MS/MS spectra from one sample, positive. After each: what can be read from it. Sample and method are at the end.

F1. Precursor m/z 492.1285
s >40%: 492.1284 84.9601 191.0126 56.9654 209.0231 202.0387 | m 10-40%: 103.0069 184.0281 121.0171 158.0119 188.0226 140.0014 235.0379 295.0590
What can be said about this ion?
Reads as calcium adduct ion (CaC18H27N3O9Na+). Retention 5.4 min.

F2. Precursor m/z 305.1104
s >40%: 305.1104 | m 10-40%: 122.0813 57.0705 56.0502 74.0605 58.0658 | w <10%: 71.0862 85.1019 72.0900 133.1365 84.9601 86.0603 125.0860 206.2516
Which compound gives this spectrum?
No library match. Formula candidates: C10H17N4O7+ (score 0.08, explains 71%). Low-mass fragments fit 122.0813 C4H12NO3+, 86.0603 C4H8NO+, 85.1019 C6H13+, 74.0605 C3H8NO+, 71.0862 C5H11+, 58.0658 C3H8N+, 57.0705 C4H9+, 56.0502 C3H6N+. Retention 5.4 min.

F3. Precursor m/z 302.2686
s >40%: 302.2689 [C17H36NO3+ precursor] 116.0706 [C5H10NO2+] | m 10-40%: 102.0551 [C4H8NO2+] 73.0291 [C3H5O2+] 57.0706 [C4H9+] | w <10%: 86.0603 [C4H8NO+] 79.0062 142.9794 73.0449 234.8288 137.9565
What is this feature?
[M+H]+ of C17H35NO3; probably CCCCCCCCCCCCCNC(C(=O)O)C(C)O or a near isomer. Retention 5.7 min.
Possible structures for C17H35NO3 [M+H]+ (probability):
- CCCCCCCCCCCCCNC(C(=O)O)C(C)O 78%
- 3-hydroxy-2-(tetradecylamino)propanoic acid, CCCCCCCCCCCCCCNC(CO)C(=O)O 6%
- other 16%

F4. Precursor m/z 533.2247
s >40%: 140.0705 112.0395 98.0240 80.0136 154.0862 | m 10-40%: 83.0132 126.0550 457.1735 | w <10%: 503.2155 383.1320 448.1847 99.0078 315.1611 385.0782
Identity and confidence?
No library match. Formula: undetermined. Low-mass fragments fit 112.0395 C5H6NO2+, 99.0078 C4H3O3+, 98.0240 C4H4NO2+, 83.0132 C4H3O2+, 80.0136 C4H2NO+. Retention 5.8 min.

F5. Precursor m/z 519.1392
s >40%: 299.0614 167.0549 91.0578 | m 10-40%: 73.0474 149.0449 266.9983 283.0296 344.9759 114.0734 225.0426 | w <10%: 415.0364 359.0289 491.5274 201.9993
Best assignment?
Reads as siloxane background ion. Retention 8.3 min.

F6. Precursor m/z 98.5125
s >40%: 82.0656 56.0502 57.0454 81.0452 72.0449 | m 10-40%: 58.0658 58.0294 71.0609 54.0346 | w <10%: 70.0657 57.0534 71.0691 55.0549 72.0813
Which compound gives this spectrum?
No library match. Formula: undetermined. Retention 10.0 min.

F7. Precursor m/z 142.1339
s >40%: 118.9675 84.0811 [C5H10N+ (loss of C2H6N2)] 100.0872 [C4H10N3+ (loss of C3H6)] 70.0657 [C4H8N+ (loss of C3H8N2)] 59.0611 [C2H7N2+ (loss of C5H9N)] 112.0870 [C5H10N3+ (loss of C2H6)] 142.1339 [C7H16N3+ precursor] 100.0508 56.0502 [C3H6N+ (loss of C4H10N2)] 125.1074 [C7H13N2+ (loss of NH3)] 59.9309 | m 10-40%: 111.0920 [C6H11N2+ (loss of CH5N)] 83.0607 [C4H7N2+ (loss of C3H9N)] 99.0922 [C5H11N2+ (loss of C2H5N)]
What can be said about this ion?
Composition C7H16N3+; not identified further. Retention 12.0 min.

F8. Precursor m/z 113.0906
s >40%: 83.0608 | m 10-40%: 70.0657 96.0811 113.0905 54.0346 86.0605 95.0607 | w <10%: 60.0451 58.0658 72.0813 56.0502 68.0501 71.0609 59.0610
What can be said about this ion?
Tentative composition C5H10N3+. The selected precursor is its M+1 isotope peak. Retention 12.0 min.

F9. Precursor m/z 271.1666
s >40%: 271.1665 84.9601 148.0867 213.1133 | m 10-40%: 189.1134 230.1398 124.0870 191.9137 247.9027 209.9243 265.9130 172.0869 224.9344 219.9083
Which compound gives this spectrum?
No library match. Formula: undetermined. Low-mass fragments fit 172.0869 C10H10N3+, 148.0867 C8H10N3+, 124.0870 C6H10N3+. Retention 12.1 min.

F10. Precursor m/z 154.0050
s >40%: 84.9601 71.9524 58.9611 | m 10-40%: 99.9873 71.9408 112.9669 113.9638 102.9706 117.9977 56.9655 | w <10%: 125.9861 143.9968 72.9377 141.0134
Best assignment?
Reads as inorganic or metal-containing ion. Retention 12.3 min.

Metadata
MS platform: Q Exactive Plus
Run details: extract: methanol/dichloromethane/ethyl acetate/acetonitrile 1:1:1:1; state: MO; material: backyard soil; setting: city: Blue Springs; method: C18 reverse phase, positive mode, Q Exactive Plus
Project: Universtiy of Oklahoma USA soils 2019
Keywords: soil, citizen science
